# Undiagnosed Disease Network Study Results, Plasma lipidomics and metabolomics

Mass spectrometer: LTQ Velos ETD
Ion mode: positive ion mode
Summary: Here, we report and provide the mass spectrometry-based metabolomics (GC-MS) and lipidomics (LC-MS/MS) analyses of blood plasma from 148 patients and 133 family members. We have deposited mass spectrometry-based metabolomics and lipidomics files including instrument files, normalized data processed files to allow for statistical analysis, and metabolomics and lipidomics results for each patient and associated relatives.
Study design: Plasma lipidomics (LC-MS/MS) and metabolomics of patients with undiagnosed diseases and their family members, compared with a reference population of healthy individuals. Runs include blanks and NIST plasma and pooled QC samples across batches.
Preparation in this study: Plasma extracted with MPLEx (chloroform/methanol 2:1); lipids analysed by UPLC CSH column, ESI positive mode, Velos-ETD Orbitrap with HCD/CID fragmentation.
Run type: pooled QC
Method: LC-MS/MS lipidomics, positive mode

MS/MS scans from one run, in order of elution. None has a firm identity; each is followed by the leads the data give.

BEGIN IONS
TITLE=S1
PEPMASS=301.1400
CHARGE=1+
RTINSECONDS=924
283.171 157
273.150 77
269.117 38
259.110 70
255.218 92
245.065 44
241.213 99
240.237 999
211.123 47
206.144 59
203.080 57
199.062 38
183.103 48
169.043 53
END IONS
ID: Tentative composition C16H22NaO4+. This ion alone may not settle the call.

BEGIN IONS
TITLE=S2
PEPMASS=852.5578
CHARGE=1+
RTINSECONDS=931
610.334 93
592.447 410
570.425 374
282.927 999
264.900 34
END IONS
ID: Tentative composition C43H83NO13P+. This ion alone may not settle the call. Some main peaks are unassigned, so the spectrum may be mixed.

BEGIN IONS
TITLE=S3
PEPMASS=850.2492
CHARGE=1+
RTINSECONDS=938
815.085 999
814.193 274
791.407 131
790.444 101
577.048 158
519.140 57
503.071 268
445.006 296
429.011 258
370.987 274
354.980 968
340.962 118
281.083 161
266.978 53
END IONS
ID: Reads as siloxane background ion. This scan alone may not settle the call. (p = 0.93)

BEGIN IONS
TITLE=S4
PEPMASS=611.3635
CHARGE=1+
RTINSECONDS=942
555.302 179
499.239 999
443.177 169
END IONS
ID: Tentative composition C40H52O3P+. (p = 0.66).
Ranked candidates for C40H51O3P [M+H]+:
- 0.10 CC(C)(C)c1ccc(OP(Oc2ccc(-c3ccccc3)cc2)Oc2ccc(C(C)(C)C)cc2C(C)(C)C)c(C(C)(C)C)c1 (in silico)
- 0.90 none of these
Fragment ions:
- 443.177 C28H28O3P+
- 499.239 C32H36O3P+
- 555.302 C36H44O3P+ (loss of C4H8)

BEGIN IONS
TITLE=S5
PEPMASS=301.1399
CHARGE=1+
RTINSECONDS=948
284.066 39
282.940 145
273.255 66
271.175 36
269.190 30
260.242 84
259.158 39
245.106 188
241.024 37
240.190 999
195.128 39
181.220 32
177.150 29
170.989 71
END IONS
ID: Tentative composition C16H22NaO4+. This scan alone may not settle the call.

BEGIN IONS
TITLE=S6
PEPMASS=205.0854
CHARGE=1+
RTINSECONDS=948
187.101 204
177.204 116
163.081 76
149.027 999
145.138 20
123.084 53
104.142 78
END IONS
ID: C12H13O3+; most likely C12H12O3 as [M+H]+. No structure assigned. Some main peaks are unassigned, so the spectrum may be mixed.

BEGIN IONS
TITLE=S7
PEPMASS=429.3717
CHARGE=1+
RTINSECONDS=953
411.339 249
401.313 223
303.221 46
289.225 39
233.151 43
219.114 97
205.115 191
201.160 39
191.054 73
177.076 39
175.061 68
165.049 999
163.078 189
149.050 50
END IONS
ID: Composition C29H49O2+; not identified further. This scan alone may not settle the call. Some main peaks are unassigned, so the spectrum may be mixed.

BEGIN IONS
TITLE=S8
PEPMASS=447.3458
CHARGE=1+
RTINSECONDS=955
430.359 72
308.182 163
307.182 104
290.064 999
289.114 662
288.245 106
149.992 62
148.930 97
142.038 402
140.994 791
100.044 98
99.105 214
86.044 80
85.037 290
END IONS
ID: Tentative composition C28H47O4+. This scan alone may not settle the call. Some main peaks are unassigned, so the spectrum may be mixed.

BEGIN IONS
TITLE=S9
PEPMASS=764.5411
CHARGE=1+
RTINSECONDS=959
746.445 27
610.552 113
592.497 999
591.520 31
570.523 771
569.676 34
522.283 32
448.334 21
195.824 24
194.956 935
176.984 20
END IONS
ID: Tentative composition C40H79NO10P+. This scan alone may not settle the call. (p = 0.71).
Fragment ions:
- 194.956 C3H2NO7P+•
- 570.523 C38H68NO2+
- 592.497 C37H69O3P+•

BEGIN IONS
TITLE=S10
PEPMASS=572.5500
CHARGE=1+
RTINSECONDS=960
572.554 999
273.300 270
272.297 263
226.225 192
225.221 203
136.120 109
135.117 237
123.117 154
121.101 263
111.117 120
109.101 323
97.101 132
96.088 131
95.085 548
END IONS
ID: Fragments with one fitting formula: 135.117 C10H15+, 123.117 C9H15+, 121.101 C9H13+, 111.117 C8H15+, 109.101 C8H13+, 97.101 C7H13+, 95.085 C7H11+.

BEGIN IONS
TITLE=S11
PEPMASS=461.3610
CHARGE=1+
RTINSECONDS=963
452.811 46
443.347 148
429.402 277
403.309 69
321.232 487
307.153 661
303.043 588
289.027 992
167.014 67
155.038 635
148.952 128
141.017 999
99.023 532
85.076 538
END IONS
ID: Composition C29H49O4+; not identified further. This scan alone may not settle the call. Some main peaks are unassigned, so the spectrum may be mixed.

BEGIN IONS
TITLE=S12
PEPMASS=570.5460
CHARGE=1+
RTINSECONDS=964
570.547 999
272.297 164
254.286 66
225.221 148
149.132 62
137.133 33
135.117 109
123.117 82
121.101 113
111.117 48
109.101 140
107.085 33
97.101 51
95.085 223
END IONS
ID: Fragments with one fitting formula: 149.132 C11H17+, 137.133 C10H17+, 135.117 C10H15+, 123.117 C9H15+, 121.101 C9H13+, 111.117 C8H15+, 109.101 C8H13+, 107.085 C8H11+, 97.101 C7H13+, 95.085 C7H11+.

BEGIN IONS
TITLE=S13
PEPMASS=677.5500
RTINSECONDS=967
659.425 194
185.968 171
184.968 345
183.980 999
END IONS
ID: Reads as inorganic or metal-containing ion. This scan alone may not settle the call. (p = 0.78)

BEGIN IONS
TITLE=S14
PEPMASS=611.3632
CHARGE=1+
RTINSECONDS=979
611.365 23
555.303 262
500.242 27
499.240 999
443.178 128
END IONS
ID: Tentative composition C40H52O3P+. (p = 0.66).
Ranked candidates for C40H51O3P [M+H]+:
- 0.10 CC(C)(C)c1ccc(OP(Oc2ccc(-c3ccccc3)cc2)Oc2ccc(C(C)(C)C)cc2C(C)(C)C)c(C(C)(C)C)c1 (in silico)
- 0.90 none of these
Fragment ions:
- 443.178 C28H28O3P+
- 499.240 C32H36O3P+
- 555.303 C36H44O3P+ (loss of C4H8)
- 611.365 precursor

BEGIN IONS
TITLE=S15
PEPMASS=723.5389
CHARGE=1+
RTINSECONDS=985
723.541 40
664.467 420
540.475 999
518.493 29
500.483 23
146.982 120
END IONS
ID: A weak lead: SM 34:2;O2, C39H77N2O6P, [M+Na]+. (p = 0.55).
Fragment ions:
- 146.982 C2H5NaO4P+
- 540.475 C34H63NNaO2+
- 664.467 C36H68NNaO6P+ (loss of C3H9N)
- 723.541 precursor

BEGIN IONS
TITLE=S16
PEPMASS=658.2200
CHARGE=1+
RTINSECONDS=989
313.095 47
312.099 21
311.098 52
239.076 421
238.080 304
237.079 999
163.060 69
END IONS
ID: Ranked ion formulas (unconfirmed): C24H41N3O16P+ (score 0.08, explains 97%). Fragments with one fitting formula: 163.060 C6H11O5+.

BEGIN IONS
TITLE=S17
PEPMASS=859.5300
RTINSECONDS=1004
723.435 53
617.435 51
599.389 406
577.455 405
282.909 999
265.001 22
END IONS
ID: A weak lead: PI 34:1, C43H81O13P, [M+Na]+. This scan alone may not settle the call. (p = 0.68).
Fragment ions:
- 282.909 C3HNaO12P+

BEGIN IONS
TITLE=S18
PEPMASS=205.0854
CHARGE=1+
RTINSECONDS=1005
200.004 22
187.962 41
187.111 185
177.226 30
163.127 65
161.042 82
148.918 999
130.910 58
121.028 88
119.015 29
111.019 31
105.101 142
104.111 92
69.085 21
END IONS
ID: Tentative composition C12H13O3+. This scan alone may not settle the call. Some main peaks are unassigned, so the spectrum may be mixed.

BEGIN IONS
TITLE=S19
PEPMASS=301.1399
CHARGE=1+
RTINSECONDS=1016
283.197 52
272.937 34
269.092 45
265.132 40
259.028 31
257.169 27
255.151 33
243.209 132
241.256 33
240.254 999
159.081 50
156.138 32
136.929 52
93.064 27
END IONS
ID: Tentative composition C16H22NaO4+. This ion alone may not settle the call.

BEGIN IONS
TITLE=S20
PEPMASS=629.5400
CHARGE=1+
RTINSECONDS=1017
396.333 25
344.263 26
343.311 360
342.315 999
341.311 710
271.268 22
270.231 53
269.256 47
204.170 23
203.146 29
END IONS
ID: Tentative composition C41H71O4+. The selected precursor is its M+2 isotope peak.

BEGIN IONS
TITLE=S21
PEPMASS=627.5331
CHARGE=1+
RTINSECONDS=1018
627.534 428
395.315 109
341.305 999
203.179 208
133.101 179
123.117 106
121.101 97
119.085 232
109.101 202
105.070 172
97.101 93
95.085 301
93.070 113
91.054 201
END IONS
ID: Tentative composition C41H71O4+.
Fragment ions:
- 91.054 C7H7+
- 93.070 C7H9+
- 95.085 C7H11+
- 97.101 C7H13+
- 105.070 C8H9+
- 109.101 C8H13+
- 119.085 C9H11+
- 121.101 C9H13+
- 123.117 C9H15+
- 133.101 C10H13+
- 203.179 C15H23+
- 341.305 C21H41O3+
- 395.315 C24H43O4+
- 627.534 precursor

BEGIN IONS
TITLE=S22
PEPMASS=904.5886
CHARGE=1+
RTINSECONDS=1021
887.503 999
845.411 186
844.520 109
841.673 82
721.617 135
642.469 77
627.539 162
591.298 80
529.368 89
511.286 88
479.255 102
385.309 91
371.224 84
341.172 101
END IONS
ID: Tentative composition C47H87NO13P+. Some main peaks are unassigned, so the spectrum may be mixed.

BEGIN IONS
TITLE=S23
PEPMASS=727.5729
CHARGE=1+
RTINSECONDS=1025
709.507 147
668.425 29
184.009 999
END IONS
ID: Tentative composition C41H80N2O6P+. This scan alone may not settle the call. Some main peaks are unassigned, so the spectrum may be mixed.

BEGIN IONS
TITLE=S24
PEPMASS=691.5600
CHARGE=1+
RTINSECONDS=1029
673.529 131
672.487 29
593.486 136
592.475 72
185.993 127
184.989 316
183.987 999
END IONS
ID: Reads as inorganic or metal-containing ion. This scan alone may not settle the call. (p = 0.59)

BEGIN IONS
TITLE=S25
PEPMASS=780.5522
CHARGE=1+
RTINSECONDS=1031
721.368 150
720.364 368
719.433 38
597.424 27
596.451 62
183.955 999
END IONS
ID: Tentative composition C44H79NO8P+. Class: Glycerophospholipids. (p = 0.85)

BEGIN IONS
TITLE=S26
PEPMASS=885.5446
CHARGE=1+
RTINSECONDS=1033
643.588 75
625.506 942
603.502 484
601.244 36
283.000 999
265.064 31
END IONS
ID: Probably PI 36:2, C45H83O13P, as [M+Na]+. (p = 0.81).
Fragment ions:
- 643.588 C39H79O6+

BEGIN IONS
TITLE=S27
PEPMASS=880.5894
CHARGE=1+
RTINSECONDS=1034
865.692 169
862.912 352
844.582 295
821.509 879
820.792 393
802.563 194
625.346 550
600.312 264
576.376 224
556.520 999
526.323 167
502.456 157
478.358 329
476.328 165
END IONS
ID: Tentative composition C45H87NO13P+. This scan alone may not settle the call.

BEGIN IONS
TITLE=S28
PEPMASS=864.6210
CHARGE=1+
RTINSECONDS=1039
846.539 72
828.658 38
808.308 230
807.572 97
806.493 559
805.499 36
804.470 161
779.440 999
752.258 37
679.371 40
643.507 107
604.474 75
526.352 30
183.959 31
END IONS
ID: Tentative composition C46H90NO11S+. This scan alone may not settle the call. Some main peaks are unassigned, so the spectrum may be mixed.

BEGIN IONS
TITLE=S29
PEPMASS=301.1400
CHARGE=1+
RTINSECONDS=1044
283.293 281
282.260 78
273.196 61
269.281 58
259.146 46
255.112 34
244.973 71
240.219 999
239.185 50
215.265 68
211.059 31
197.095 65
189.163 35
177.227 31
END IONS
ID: Composition C16H22NaO4+; not identified further. This ion alone may not settle the call.
